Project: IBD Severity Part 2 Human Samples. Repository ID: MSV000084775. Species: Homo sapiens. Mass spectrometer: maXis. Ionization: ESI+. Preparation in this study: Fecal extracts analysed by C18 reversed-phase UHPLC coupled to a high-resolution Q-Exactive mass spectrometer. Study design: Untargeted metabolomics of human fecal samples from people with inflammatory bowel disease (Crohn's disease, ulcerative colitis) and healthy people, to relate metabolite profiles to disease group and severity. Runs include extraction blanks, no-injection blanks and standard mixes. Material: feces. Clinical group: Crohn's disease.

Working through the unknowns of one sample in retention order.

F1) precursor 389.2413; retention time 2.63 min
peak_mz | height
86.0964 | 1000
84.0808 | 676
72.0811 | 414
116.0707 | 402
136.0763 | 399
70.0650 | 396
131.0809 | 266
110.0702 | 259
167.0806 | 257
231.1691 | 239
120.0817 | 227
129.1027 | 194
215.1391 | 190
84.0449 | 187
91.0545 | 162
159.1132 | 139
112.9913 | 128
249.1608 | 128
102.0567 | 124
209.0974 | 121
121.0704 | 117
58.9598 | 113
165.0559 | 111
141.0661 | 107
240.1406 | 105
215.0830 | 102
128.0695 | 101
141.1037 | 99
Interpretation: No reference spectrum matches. No confident formula. Low-mass fragments fit 159.1132 C7H15N2O2+, 141.0661 C6H9N2O2+, 136.0763 C8H10NO+, 129.1027 C6H13N2O+, 120.0817 C8H10N+, 116.0707 C5H10NO2+, 91.0545 C7H7+, 86.0964 C5H12N+, 84.0808 C5H10N+, 84.0449 C4H6NO+, 72.0811 C4H10N+, 70.0650 C4H8N+. Commonly read as 136.0763 (tyrosine immonium), 120.0817 (phenylalanine immonium), 91.0545 (benzyl or tropylium), though other structures fit.

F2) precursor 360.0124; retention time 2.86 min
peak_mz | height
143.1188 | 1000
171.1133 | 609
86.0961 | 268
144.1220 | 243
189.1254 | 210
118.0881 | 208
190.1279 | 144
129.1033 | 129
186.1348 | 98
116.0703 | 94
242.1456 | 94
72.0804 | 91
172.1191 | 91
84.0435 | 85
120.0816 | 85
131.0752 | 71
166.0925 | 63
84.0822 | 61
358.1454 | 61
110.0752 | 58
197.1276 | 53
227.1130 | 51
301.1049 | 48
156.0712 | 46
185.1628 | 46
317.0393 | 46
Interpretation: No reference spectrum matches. No confident formula. Low-mass fragments fit 143.1188 C7H15N2O+, 120.0816 C8H10N+, 116.0703 C5H10NO2+, 86.0961 C5H12N+, 72.0804 C4H10N+. Commonly read as 86.0961 (leucine or isoleucine immonium), though other structures fit.

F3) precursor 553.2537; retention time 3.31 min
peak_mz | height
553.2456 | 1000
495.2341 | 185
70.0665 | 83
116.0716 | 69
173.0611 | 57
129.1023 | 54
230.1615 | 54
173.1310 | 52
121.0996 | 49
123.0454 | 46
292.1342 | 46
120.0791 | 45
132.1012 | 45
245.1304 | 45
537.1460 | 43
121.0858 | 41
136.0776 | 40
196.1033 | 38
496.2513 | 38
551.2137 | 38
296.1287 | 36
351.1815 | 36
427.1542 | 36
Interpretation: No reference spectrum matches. No confident formula. Low-mass fragments fit 129.1023 C6H13N2O+, 121.0858 C5H13O3+, 116.0716 C5H10NO2+.

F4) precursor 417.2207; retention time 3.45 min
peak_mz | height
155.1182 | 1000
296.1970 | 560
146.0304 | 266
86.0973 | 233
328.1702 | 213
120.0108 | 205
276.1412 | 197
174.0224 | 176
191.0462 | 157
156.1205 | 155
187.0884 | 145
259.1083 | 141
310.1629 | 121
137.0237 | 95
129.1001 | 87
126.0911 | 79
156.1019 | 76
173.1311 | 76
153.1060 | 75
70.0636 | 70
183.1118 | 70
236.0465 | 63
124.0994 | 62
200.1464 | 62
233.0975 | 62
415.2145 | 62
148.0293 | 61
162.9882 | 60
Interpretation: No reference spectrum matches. No confident formula. Low-mass fragments fit 155.1182 C8H15N2O+, 86.0973 C5H12N+. Commonly read as 86.0973 (leucine or isoleucine immonium), though other structures fit.

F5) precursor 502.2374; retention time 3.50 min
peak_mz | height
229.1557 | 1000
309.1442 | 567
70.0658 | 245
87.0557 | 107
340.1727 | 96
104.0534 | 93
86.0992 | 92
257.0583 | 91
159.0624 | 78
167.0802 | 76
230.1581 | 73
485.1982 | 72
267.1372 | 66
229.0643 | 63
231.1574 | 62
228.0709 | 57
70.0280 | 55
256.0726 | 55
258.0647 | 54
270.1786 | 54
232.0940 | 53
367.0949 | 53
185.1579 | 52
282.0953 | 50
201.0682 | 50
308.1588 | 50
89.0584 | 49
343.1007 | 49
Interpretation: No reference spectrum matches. No confident formula. Low-mass fragments fit 87.0557 C3H7N2O+, 70.0658 C4H8N+. Commonly read as 70.0658 (proline immonium), though other structures fit.

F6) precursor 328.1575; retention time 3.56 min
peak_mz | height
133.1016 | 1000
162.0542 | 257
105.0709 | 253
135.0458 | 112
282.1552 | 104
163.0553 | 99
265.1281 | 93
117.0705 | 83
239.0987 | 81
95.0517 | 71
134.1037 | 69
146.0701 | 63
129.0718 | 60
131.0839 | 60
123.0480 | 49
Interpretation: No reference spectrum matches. No confident formula. Low-mass fragments fit 133.1016 C10H13+, 117.0705 C9H9+.

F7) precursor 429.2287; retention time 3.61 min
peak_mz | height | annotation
304.1405 | 1000 | C14H18N5O3+ (C7H11NO lost)
286.1324 | 193 | C16H18N2O3+•
139.0611 | 172 | C5H7N4O+
305.1452 | 171 | 
210.1123 | 114 | C11H16NO3+
261.1348 | 96 | C13H17N4O2+ (C8H12N2O2 lost)
201.1024 | 68 | C12H13N2O+
287.1147 | 67 | C14H15N4O3+ (C7H14N2O lost)
120.0814 | 61 | C8H10N+
164.0719 | 55 | C9H10NO2+
269.1204 | 50 | 
159.0943 | 50 | 
268.1234 | 50 | 
245.0954 | 49 | 
244.1120 | 47 | C18H14N+ (C3H15N5O4 lost)
219.1134 | 46 | C12H15N2O2+
179.0242 | 35 | 
83.0848 | 35 | 
306.1464 | 33 | 
134.0969 | 31 | 
211.1241 | 31 | 
Interpretation: Ion formula probably C21H29N6O4+.

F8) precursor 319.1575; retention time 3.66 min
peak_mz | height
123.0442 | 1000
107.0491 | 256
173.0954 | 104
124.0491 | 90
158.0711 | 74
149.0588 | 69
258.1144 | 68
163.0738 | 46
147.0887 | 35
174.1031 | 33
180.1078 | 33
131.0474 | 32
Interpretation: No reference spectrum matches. No confident formula. Low-mass fragments fit 158.0711 C9H8N3+, 107.0491 C7H7O+.

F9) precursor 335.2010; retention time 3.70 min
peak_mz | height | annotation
207.0920 | 1000 | C14H11N2+ (C5H12N4 lost)
180.0816 | 183 | C13H10N+ (C6H13N5 lost)
206.0836 | 166 | C14H10N2+•
208.0950 | 159 | 
192.0786 | 113 | 
205.0769 | 80 | C14H9N2+ (C5H14N4 lost)
190.0651 | 49 | C14H8N+ (C5H15N5 lost)
Interpretation: [M+H]+ of C19H22N6, probably CN1CCN(Cc2ccc(-c3ccccc3-c3nn[nH]n3)cc2)CC1. Likely class: Benzene and substituted derivatives.
Possible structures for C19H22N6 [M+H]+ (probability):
  CN1CCN(Cc2ccc(-c3ccccc3-c3nn[nH]n3)cc2)CC1: 75%
  CCCCC(N)=NCc1ccc(-c2ccccc2-c2nn[nH]n2)cc1: 3%
  not listed: 22%

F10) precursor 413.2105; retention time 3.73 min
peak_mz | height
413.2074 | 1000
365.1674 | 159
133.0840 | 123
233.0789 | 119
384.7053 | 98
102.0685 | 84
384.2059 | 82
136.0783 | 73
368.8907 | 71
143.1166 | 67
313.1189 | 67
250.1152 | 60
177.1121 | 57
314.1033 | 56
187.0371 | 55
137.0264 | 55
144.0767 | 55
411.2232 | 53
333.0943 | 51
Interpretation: Ion formula probably C23H29N2O5+. Another ion of the same compound would help confirm this.

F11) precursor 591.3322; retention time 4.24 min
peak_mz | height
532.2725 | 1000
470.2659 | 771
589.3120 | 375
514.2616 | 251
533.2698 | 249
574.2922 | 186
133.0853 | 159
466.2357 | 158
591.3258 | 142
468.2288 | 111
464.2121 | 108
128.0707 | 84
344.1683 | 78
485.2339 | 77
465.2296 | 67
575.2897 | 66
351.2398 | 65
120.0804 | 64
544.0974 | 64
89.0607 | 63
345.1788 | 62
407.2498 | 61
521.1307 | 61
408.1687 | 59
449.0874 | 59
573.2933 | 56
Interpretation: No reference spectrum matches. No confident formula. Low-mass fragments fit 128.0707 C6H10NO2+, 120.0804 C8H10N+.

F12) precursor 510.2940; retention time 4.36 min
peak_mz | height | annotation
412.3221 | 1000 | C27H42NO2+ (H2O4S lost)
510.2882 | 892 | C27H44NO6S+ (precursor)
430.3332 | 571 | C27H44NO3+ (SO3 lost)
251.1799 | 455 | C19H23+
413.3249 | 447 | 
349.1486 | 193 | C19H25O4S+ (C8H19NO2 lost)
394.3109 | 156 | 
236.1578 | 134 | 
376.2969 | 123 | C24H40O3+•
414.3264 | 113 | 
269.1930 | 109 | C16H29OS+
252.1797 | 108 | 
395.3130 | 108 | 
431.3391 | 97 | 
350.1428 | 69 | C18H24NO4S+ (C9H20O2 lost)
197.1323 | 61 | C15H17+
324.6681 | 57 | 
377.3083 | 55 | 
183.1167 | 54 | C14H15+
114.0919 | 53 | C6H12NO+
126.1285 | 53 | C8H16N+
181.1067 | 48 | C7H17O5+
444.0762 | 48 | 
Interpretation: Ion formula probably C27H44NO6S+.

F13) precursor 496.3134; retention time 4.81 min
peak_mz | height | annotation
398.3418 | 1000 | C27H44NO+ (H2O4S lost)
496.3119 | 646 | C27H46NO5S+ (precursor)
255.2133 | 352 | 
399.3487 | 280 | C27H45NO+•
416.3538 | 257 | C27H46NO2+ (SO3 lost)
380.3246 | 107 | 
145.1017 | 85 | C11H13+
353.1850 | 81 | 
161.1345 | 78 | 
124.0800 | 75 | 
209.0655 | 61 | 
444.3401 | 55 | 
Interpretation: Ion formula probably C27H46NO5S+.

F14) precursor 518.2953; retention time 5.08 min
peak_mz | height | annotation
398.3416 | 1000 | C25H45NNaO+ (C2O4S lost)
420.3226 | 395 | C27H43NNaO+ (H2O4S lost)
255.2116 | 304 | C19H27+
399.3473 | 205 | 
518.2886 | 164 | C27H45NNaO5S+ (precursor)
380.3296 | 122 | C25H43NNa+ (C2H2O5S lost)
381.3347 | 107 | 
421.3296 | 90 | 
400.3474 | 77 | 
256.2170 | 68 | 
114.0910 | 60 | C6H12NO+
166.1211 | 55 | C8H17NNaO+
457.2709 | 44 | 
105.0693 | 36 | 
207.0974 | 36 | 
126.1314 | 34 | 
169.1437 | 33 | 
147.1206 | 32 | 
355.3731 | 32 | 
439.3367 | 32 | 
Interpretation: Ion formula probably C27H45NNaO5S+. Likely class: Steroids and steroid derivatives.
Possible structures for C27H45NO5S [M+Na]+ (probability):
  CC(C)CCCC(C)C1CCC2C3CC(=NO)C4=CC(OS(=O)(=O)O)CCC4(C)C3CCC12C: 13%
  not listed: 87%

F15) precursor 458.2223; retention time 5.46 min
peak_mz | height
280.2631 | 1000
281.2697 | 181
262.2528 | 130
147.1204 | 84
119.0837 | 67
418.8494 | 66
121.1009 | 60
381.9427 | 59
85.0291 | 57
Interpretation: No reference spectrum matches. Candidate ion formulas, none certain: C20H37NNaO7S+ (72% of fragment height). Low-mass fragments fit 121.1009 C9H13+, 85.0291 C4H5O2+.

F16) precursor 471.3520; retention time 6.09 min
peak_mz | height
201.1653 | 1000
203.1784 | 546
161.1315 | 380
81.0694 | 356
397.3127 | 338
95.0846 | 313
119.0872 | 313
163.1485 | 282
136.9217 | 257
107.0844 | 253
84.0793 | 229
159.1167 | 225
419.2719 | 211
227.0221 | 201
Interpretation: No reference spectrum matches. No confident formula. Low-mass fragments fit 163.1485 C12H19+, 159.1167 C12H15+, 81.0694 C6H9+.

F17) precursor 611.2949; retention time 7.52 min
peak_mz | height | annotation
207.0918 | 1000 | C14H11N2+
192.0794 | 275 | C8H15ClNO2+
377.1552 | 172 | 
208.0955 | 134 | 
171.0685 | 128 | C8H12ClN2+
235.0975 | 109 | C14H11N4+
206.0888 | 61 | 
405.1615 | 44 | 
334.8344 | 43 | 
378.1573 | 41 | 
193.0876 | 39 | 
258.1056 | 38 | 
282.1058 | 36 | 
180.0827 | 36 | 
Interpretation: Likely formula C35H39ClN6O2 ([M+H]+, ion C35H40ClN6O2+). Likely class: Benzene and substituted derivatives.

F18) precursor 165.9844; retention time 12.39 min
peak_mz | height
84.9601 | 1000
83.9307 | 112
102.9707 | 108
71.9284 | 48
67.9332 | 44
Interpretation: Reads as inorganic or metal-containing ion.
